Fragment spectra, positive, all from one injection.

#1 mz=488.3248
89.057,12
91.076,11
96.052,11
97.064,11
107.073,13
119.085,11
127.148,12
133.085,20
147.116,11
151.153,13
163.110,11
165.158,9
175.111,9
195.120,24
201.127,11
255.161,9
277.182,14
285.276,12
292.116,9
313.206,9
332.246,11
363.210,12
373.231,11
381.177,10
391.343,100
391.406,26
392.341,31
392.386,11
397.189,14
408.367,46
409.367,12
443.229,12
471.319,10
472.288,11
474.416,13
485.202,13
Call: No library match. Formula: undetermined. Neutral losses: SO3 to 408.367. By mass alone: 147.116 C11H15+, 127.148 C9H19+, 119.085 C9H11+. tR 7.1 min.

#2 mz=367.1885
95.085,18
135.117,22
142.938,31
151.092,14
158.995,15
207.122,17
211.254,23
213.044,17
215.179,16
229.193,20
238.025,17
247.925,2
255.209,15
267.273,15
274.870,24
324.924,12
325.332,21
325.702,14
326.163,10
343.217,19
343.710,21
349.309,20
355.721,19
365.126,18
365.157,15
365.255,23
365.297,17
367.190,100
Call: Ion formula probably C21H28NaO4+. Some main peaks are unassigned, so the spectrum may be mixed. tR 7.1 min.

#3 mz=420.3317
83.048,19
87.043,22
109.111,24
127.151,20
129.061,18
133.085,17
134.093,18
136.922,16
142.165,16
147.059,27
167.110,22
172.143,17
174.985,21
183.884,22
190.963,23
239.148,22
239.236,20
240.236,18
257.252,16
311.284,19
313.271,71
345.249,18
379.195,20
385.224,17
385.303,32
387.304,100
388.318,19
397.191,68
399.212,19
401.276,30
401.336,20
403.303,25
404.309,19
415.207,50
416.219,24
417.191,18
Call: Ion formula probably C22H46NO6+. Some main peaks are unassigned, so the spectrum may be mixed. tR 7.1 min.

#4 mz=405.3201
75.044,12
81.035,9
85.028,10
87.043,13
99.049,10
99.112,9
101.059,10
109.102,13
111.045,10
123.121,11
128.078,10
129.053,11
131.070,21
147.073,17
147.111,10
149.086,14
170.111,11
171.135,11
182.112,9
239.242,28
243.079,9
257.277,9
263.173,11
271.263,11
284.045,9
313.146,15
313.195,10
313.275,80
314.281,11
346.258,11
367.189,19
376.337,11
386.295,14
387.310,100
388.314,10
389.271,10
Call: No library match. Ranked ion formulas (unconfirmed): C22H45O6+ (39% of fragment height). The first would be C22H44O6 as [M+H]+. Neutral losses: H2O to 387.310. By mass alone: 111.045 C6H7O2+, 75.044 C3H7O2+. tR 7.1 min.

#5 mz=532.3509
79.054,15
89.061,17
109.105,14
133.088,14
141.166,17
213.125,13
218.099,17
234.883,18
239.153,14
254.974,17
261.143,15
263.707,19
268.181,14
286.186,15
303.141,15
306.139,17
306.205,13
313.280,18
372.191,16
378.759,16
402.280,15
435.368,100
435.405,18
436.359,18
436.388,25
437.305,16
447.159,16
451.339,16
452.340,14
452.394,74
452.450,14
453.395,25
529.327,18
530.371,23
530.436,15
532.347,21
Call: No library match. Formula: undetermined. Neutral losses: SO3 to 452.394. By mass alone: 79.054 C6H7+. tR 7.1 min.

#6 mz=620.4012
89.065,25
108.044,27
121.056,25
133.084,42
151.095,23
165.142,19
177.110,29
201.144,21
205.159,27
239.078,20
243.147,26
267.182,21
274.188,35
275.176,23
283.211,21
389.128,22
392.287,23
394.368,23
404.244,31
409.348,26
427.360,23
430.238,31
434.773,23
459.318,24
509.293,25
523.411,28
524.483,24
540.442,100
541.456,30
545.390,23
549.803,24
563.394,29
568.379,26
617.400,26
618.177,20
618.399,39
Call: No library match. Formula: undetermined. Neutral losses: SO3 to 540.442. By mass alone: 108.044 C6H6NO+. tR 7.2 min.

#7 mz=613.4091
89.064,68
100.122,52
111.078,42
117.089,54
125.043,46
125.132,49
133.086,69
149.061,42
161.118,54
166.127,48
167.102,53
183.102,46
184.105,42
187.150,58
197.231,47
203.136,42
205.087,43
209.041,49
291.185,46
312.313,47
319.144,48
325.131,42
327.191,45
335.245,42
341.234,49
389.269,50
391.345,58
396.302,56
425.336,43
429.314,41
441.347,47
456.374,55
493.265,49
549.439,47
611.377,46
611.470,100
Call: Composition C35H58NaO7+; not identified further. This ion alone may not settle the call. tR 7.5 min.

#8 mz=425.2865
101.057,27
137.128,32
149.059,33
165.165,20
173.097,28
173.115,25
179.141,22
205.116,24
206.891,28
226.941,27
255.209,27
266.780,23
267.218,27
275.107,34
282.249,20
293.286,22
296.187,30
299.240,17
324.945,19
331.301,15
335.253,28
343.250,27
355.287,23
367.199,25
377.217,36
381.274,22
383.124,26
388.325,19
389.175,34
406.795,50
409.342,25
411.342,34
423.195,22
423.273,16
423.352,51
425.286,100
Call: Ion formula probably C22H42NaO6+. This ion alone may not settle the call. Some main peaks are unassigned, so the spectrum may be mixed. tR 7.7 min.

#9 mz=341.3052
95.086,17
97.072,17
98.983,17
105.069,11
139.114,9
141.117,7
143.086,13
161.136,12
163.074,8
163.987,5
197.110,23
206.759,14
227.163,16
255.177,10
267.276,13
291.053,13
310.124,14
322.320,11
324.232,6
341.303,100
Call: Ion formula probably C21H41O3+. This ion alone may not settle the call. tR 8.1 min.

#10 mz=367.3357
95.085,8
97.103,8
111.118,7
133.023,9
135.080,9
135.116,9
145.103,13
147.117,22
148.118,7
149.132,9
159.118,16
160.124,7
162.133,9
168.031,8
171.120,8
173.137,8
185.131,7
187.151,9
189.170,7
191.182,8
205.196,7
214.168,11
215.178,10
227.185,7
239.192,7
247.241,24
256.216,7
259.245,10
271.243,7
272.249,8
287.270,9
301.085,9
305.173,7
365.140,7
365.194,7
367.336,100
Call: Ion formula probably C27H43+. This scan alone may not settle the call. tR 8.2 min.

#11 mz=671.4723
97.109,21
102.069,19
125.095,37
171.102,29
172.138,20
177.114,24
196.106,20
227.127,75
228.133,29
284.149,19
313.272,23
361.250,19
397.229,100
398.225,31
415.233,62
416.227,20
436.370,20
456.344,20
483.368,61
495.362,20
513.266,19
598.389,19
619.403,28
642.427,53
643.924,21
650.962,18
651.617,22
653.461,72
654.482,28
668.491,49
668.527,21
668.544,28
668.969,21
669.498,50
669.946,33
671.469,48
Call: Composition C37H67O10+; not identified further. This scan alone may not settle the call. Some main peaks are unassigned, so the spectrum may be mixed. tR 8.5 min.

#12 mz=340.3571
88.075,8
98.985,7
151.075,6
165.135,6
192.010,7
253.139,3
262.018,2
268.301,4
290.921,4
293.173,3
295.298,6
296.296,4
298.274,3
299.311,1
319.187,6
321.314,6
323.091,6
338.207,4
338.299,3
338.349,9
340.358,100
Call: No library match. Formula: undetermined. Neutral losses: C2H7N to 295.298. By mass alone: 88.075 C4H10NO+. tR 9.0 min.

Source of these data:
Sample origin: Homo sapiens
MS platform: maXis
Method: C18 reverse phase, ESI positive, maXis
Clinical group: healthy
Material: skin swab
Extract: ethanol-water (1:1)
Title: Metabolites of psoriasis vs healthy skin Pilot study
